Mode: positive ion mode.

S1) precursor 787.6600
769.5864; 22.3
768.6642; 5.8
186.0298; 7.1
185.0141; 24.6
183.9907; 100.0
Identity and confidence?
Tentative composition C45H90N2O6P+. The selected precursor is its M+2 isotope peak. Elutes at 1345 s.

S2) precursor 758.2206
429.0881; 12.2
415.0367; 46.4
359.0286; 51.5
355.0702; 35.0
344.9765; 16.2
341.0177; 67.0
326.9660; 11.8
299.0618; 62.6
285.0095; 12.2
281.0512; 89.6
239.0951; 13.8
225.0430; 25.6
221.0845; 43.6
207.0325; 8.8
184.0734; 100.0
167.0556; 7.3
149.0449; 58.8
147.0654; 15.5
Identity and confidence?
Small ions: 149.0449 C5H9O5+, 147.0654 C6H11O4+. No formula scored well. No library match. Elutes at 1366 s.

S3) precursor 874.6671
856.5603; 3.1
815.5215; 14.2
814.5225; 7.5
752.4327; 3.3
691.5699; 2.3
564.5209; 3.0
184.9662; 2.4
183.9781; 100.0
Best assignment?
Tentative composition C52H93NO7P+. This scan alone may not settle the call. Elutes at 1362 s.

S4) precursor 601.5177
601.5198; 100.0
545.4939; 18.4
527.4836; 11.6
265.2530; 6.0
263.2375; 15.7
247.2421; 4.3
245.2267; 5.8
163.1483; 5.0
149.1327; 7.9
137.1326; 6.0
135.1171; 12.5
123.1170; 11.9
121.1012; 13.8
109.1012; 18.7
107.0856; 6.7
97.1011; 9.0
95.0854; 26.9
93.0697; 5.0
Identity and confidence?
Tentative composition C39H69O4+. Elutes at 1349 s.
Peaks:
  93.0697 C7H9+
  95.0854 C7H11+
  97.1011 C7H13+
  107.0856 C8H11+
  109.1012 C8H13+
  121.1012 C9H13+
  123.1170 C9H15+
  135.1171 C10H15+
  137.1326 C10H17+
  149.1327 C11H17+
  163.1483 C12H19+
  245.2267 C18H29+
  247.2421 C18H31+
  263.2375 C18H31O+
  265.2530 C18H33O+
  527.4836 C36H63O2+ (C3H6O2 lost)
  545.4939 C36H65O3+ (C3H4O lost)
  601.5198 precursor

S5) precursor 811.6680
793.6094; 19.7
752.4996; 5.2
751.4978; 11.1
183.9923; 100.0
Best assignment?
A weak lead: SM 42:3;O2, C47H91N2O6P, [M+H]+. This scan alone may not settle the call. Elutes at 1355 s.
Peaks:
  183.9923 C7H5O4P+•

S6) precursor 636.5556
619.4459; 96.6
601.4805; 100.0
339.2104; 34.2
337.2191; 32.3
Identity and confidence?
Tentative composition C39H74NO5+. This scan alone may not settle the call. Some main peaks are unassigned, so the spectrum may be mixed. Elutes at 1356 s.

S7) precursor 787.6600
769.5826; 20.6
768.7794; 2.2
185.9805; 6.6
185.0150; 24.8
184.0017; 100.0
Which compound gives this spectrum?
Tentative composition C45H90N2O6P+. The selected precursor is its M+2 isotope peak. Elutes at 1335 s.

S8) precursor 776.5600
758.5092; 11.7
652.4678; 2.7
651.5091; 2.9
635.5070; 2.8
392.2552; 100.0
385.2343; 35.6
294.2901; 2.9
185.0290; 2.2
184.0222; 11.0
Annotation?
Composition C45H79NO7P+; not identified further. Class: Glycerophospholipids. This scan alone may not settle the call. Elutes at 1288 s.
Peaks:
  385.2343 C17H38O7P+
  392.2552 C19H39NO5P+

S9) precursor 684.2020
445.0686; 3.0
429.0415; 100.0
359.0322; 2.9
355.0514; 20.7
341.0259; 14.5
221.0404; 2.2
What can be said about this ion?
Reads as siloxane background ion. This scan alone may not settle the call. Elutes at 1294 s.

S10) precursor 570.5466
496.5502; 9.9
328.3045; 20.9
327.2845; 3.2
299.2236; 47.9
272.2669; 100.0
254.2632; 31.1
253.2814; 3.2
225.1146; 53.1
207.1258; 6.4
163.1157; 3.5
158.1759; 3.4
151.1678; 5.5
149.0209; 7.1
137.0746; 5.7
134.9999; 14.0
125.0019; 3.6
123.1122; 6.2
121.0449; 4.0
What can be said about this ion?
Tentative composition C35H72NO4+. This scan alone may not settle the call. Some main peaks are unassigned, so the spectrum may be mixed. Elutes at 1360 s.

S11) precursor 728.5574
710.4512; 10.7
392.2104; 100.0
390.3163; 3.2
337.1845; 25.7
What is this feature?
Tentative composition C41H79NO7P+. This scan alone may not settle the call. Elutes at 1325 s.
Peaks:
  392.2104 C22H33O4P+•

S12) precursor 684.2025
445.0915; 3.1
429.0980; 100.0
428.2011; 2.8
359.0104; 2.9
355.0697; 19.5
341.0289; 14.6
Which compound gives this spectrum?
Reads as siloxane background ion. This scan alone may not settle the call. Elutes at 1302 s.

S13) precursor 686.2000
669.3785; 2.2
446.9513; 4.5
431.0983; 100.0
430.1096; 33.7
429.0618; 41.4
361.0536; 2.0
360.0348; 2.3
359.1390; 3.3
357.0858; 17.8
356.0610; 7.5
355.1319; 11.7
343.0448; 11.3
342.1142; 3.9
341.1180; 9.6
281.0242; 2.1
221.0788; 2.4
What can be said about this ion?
Reads as siloxane background ion. This scan alone may not settle the call. Elutes at 1302 s.

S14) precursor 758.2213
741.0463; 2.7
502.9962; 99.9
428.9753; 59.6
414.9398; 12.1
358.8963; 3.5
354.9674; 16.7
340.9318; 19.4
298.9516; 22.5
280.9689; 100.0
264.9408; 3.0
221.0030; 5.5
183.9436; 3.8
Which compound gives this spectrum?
Reads as siloxane background ion. This scan alone may not settle the call. Elutes at 1358 s.

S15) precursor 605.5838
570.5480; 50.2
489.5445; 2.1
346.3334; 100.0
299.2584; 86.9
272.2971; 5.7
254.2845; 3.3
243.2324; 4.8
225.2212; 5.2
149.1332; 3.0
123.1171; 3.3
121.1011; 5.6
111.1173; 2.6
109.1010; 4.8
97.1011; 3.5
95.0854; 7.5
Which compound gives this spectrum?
Mass differences fit H2O + NH3 to 570.5480. Small ions: 121.1011 C9H13+, 95.0854 C7H11+. No formula scored well. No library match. Elutes at 1358 s.

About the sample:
Organism: Homo sapiens
MS platform: LTQ Velos ETD
Method: LC-MS/MS lipidomics positive mode
Clinical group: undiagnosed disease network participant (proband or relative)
Material: blood plasma
Data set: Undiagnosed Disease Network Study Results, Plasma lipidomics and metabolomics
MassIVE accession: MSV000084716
